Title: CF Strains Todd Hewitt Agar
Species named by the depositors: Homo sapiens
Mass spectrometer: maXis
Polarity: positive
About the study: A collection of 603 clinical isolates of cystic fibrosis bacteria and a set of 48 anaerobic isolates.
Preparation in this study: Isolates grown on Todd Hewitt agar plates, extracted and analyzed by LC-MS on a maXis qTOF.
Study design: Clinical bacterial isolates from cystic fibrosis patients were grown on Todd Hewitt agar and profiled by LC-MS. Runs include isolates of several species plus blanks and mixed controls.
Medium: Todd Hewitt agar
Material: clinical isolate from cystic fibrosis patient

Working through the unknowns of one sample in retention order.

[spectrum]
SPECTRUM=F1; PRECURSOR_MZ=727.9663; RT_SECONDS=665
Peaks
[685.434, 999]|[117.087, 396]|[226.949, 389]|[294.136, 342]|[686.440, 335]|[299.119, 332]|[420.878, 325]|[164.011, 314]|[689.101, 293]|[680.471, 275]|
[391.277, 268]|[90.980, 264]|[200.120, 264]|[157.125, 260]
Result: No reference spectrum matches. No formula scored well.

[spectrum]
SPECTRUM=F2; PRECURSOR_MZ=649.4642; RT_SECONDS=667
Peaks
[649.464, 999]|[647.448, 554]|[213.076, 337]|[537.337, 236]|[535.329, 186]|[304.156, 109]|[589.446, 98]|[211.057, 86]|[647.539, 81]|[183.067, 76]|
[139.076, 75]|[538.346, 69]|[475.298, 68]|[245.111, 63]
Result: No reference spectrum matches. No formula scored well. Low-mass fragments fit 139.076 C8H11O2+.

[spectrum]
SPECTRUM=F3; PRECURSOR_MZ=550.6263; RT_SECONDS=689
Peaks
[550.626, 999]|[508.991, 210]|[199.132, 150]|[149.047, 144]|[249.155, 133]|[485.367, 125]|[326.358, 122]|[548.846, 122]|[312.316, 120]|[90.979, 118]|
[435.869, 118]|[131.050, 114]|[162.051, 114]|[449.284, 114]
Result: Best ion formula, uncertain: C38H80N+. This scan alone may not settle the call. Much of the strong signal is not assigned to this ion.

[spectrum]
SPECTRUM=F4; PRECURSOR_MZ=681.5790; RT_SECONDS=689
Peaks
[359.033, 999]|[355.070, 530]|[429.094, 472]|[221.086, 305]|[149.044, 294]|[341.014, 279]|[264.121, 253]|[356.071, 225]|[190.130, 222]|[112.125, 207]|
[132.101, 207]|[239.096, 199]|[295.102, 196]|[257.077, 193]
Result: Likely siloxane background ion. This scan alone may not settle the call.

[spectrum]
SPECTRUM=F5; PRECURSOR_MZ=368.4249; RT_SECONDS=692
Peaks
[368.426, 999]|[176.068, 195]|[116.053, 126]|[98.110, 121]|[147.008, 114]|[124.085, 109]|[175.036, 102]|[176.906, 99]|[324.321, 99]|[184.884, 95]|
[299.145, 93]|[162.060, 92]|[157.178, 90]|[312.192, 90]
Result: Best ion formula, uncertain: C25H54N+.

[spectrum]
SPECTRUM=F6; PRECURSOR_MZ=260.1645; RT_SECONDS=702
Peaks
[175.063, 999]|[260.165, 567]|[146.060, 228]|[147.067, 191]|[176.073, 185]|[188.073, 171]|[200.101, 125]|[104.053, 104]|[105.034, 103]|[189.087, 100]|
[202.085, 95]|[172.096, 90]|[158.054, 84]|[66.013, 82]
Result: Tentatively 2-heptyl-3-hydroxy-4(1H)-Quinolone, CCCCCCCc1nc2ccccc2c(O)c1O (C16H21NO2, [M+H]+). Class: Quinolines and derivatives.
Annotated peaks: 260.165 = precursor; 202.085 = C12H12NO2+ loss of C4H10; 146.060 = C9H8NO+ loss of C7H14O; 105.034 = C7H5O+ loss of C9H17NO
Possible structures for C16H21NO2 [M+H]+ (probability): 2-heptyl-3-hydroxy-4(1H)-Quinolone, CCCCCCCc1nc2ccccc2c(O)c1O, p=52%; not listed, p=48%

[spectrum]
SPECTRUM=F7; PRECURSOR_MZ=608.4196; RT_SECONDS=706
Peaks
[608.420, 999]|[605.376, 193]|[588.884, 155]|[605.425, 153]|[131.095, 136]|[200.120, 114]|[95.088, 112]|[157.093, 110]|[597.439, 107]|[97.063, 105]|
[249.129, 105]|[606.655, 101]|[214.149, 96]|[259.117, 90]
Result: Best ion formula, uncertain: C38H55N3NaO2+. Another ion of the same compound would help confirm this.

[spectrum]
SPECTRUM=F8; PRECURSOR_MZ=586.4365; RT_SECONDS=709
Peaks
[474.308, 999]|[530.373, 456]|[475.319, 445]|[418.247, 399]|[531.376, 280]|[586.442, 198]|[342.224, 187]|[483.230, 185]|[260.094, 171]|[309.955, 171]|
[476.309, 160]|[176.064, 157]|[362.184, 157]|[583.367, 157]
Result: Best ion formula, uncertain: C38H56N3O2+.
Annotated peaks: 586.442 = precursor; 530.373 = C34H48N3O2+ loss of C4H8; 474.308 = C30H40N3O2+ loss of C8H16; 418.247 = C26H32N3O2+ loss of C12H24; 362.184 = C22H24N3O2+
